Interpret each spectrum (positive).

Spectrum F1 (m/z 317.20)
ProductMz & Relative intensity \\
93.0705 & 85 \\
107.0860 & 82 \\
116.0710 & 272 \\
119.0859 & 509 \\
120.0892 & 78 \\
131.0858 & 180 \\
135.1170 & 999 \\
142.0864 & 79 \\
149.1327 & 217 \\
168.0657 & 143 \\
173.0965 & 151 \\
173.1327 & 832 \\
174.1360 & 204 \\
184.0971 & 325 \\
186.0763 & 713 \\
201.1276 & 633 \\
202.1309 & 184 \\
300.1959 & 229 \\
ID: Fragments with one fitting formula: 149.1327 C11H17+, 131.0858 C10H11+, 119.0859 C9H11+, 116.0710 C5H10NO2+, 107.0860 C8H11+, 93.0705 C7H9+. No confident formula. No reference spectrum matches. It comes off at 39.9 min.

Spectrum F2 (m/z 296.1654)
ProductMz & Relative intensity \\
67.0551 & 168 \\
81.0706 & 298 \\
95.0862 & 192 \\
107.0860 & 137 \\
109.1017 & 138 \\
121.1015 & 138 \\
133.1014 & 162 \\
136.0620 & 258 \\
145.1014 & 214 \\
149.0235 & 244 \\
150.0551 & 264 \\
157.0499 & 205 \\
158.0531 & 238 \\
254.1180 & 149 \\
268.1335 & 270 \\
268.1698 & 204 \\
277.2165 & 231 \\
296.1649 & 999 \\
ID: Fragments with one fitting formula: 145.1014 C11H13+, 133.1014 C10H13+, 121.1015 C9H13+, 109.1017 C8H13+, 107.0860 C8H11+, 95.0862 C7H11+, 81.0706 C6H9+, 67.0551 C5H7+. No confident formula. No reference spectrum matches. It comes off at 39.9 min.

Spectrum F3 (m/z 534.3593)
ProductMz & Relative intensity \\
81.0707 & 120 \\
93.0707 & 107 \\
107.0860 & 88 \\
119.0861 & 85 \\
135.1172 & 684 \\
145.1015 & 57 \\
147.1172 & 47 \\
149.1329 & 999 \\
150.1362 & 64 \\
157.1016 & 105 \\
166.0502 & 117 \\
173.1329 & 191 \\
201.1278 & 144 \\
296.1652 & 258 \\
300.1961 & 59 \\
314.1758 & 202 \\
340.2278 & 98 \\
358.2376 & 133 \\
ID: Fragments with one fitting formula: 157.1016 C12H13+, 149.1329 C11H17+, 145.1015 C11H13+, 119.0861 C9H11+, 107.0860 C8H11+, 93.0707 C7H9+, 81.0707 C6H9+. No confident formula. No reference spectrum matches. It comes off at 40.0 min.

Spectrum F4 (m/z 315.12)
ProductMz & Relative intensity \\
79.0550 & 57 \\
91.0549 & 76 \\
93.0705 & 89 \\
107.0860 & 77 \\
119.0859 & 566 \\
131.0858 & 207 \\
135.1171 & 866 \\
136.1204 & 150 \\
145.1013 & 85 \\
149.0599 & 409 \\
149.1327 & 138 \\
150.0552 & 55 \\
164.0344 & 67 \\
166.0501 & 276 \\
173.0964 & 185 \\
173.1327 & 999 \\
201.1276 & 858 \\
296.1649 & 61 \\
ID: Fragments with one fitting formula: 149.1327 C11H17+, 145.1013 C11H13+, 131.0858 C10H11+, 119.0859 C9H11+, 107.0860 C8H11+, 93.0705 C7H9+, 91.0549 C7H7+, 79.0550 C6H7+. No confident formula. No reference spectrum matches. It comes off at 40.0 min.

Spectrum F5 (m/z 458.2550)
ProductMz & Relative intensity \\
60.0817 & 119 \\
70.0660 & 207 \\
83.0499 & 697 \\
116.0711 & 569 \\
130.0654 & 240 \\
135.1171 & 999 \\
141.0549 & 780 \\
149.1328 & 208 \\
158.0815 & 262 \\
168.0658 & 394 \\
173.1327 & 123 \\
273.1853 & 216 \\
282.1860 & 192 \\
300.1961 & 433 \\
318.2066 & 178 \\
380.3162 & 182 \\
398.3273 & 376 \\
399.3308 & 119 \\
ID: Fragments with one fitting formula: 149.1328 C11H17+, 130.0654 C9H8N+, 116.0711 C5H10NO2+, 83.0499 C5H7O+, 70.0660 C4H8N+, 60.0817 C3H10N+. Often a marker: 130.0654 (indole methylene), 70.0660 (proline immonium); isomers are possible. No confident formula. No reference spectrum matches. It comes off at 40.2 min.

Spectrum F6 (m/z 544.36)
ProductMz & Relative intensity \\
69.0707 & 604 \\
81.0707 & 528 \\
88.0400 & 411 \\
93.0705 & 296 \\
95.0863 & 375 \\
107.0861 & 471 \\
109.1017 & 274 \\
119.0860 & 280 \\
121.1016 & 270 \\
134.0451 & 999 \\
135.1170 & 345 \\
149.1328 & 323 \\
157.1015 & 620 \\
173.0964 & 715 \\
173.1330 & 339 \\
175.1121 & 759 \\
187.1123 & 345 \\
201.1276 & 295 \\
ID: Fragments with one fitting formula: 157.1015 C12H13+, 149.1328 C11H17+, 121.1016 C9H13+, 119.0860 C9H11+, 109.1017 C8H13+, 107.0861 C8H11+, 95.0863 C7H11+, 93.0705 C7H9+, 88.0400 C3H6NO2+, 81.0707 C6H9+, 69.0707 C5H9+. No confident formula. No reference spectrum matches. It comes off at 40.3 min.

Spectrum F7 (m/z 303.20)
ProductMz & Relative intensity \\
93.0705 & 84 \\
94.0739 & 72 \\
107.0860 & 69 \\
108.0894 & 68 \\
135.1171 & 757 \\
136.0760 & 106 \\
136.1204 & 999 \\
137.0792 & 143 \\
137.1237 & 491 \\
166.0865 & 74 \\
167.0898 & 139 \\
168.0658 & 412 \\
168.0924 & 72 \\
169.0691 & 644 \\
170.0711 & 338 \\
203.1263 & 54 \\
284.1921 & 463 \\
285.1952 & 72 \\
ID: Fragments with one fitting formula: 93.0705 C7H9+. No confident formula. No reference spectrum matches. It comes off at 40.3 min.

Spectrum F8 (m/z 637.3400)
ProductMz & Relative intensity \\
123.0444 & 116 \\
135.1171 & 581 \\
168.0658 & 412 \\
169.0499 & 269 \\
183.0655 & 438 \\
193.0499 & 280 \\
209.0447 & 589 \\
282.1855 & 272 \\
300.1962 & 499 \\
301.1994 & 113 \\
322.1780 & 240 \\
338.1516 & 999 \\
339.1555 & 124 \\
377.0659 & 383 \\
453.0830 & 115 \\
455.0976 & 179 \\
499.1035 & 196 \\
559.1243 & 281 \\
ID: Fragments with one fitting formula: 123.0444 C7H7O2+. No confident formula. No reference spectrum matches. It comes off at 40.3 min.

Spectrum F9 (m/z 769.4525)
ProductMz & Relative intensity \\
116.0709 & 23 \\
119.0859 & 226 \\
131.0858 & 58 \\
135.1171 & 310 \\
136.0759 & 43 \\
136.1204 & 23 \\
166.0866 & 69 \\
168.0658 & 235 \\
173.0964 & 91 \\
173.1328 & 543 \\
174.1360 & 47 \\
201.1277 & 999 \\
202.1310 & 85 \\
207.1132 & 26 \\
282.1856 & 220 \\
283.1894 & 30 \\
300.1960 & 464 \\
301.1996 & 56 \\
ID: Fragments with one fitting formula: 131.0858 C10H11+, 119.0859 C9H11+. No confident formula. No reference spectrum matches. It comes off at 40.3 min.

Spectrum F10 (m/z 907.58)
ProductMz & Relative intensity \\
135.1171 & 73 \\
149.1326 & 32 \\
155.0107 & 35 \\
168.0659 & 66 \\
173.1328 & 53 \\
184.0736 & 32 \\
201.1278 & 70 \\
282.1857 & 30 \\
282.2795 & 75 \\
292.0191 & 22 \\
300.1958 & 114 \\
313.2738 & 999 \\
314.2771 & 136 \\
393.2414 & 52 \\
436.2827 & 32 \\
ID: No confident formula. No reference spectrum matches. It comes off at 40.3 min.

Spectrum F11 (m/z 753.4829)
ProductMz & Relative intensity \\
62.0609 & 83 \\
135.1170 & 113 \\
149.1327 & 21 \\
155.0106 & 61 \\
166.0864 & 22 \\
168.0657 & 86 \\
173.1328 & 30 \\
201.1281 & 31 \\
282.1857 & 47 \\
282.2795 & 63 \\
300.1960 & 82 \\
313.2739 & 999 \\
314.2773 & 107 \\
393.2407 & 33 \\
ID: Fragments with one fitting formula: 62.0609 C2H8NO+. No confident formula. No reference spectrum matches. It comes off at 40.5 min.

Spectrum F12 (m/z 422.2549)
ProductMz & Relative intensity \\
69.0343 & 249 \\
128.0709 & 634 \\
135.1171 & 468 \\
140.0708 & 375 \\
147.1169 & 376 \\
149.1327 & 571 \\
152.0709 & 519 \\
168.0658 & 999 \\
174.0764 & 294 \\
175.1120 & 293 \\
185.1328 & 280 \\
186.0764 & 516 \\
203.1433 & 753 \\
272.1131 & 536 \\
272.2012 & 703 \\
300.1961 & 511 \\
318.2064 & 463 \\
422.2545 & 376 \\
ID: Fragments with one fitting formula: 149.1327 C11H17+, 147.1169 C11H15+, 69.0343 C4H5O+. No confident formula. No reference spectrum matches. It comes off at 40.5 min.

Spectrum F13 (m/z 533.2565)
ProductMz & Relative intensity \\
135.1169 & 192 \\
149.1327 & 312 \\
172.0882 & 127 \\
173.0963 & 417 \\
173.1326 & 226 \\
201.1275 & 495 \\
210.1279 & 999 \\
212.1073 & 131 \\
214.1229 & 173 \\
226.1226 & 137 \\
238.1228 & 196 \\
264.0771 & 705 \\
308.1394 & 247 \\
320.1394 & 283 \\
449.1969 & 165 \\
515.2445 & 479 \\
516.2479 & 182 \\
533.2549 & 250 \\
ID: Fragments with one fitting formula: 149.1327 C11H17+. No confident formula. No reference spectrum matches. It comes off at 40.6 min.

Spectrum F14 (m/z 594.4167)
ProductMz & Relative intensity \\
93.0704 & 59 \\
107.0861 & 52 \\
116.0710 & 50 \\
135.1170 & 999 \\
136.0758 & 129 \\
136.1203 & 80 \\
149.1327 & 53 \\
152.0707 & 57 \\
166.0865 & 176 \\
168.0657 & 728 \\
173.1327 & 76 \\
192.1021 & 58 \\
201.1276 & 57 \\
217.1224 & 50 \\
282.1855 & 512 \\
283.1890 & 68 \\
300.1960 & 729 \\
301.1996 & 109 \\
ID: Fragments with one fitting formula: 149.1327 C11H17+, 116.0710 C5H10NO2+, 107.0861 C8H11+, 93.0704 C7H9+. No confident formula. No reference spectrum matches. It comes off at 40.6 min.

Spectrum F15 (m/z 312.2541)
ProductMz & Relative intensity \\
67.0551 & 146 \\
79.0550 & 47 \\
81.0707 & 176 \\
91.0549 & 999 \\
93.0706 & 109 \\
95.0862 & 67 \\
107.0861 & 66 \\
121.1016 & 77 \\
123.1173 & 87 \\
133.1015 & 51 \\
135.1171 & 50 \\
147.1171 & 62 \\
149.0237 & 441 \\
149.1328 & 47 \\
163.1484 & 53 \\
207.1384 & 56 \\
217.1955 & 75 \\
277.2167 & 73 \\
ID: Fragments with one fitting formula: 163.1484 C12H19+, 123.1173 C9H15+, 121.1016 C9H13+, 107.0861 C8H11+, 95.0862 C7H11+, 93.0706 C7H9+, 91.0549 C7H7+, 81.0707 C6H9+, 67.0551 C5H7+. Often a marker: 91.0549 (benzyl or tropylium); isomers are possible. No confident formula. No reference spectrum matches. It comes off at 40.6 min.

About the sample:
Organism: Aspergillus aculeatus
MS platform: Q Exactive
Project: FAC-MS A terreus
Tags: FAC-MS
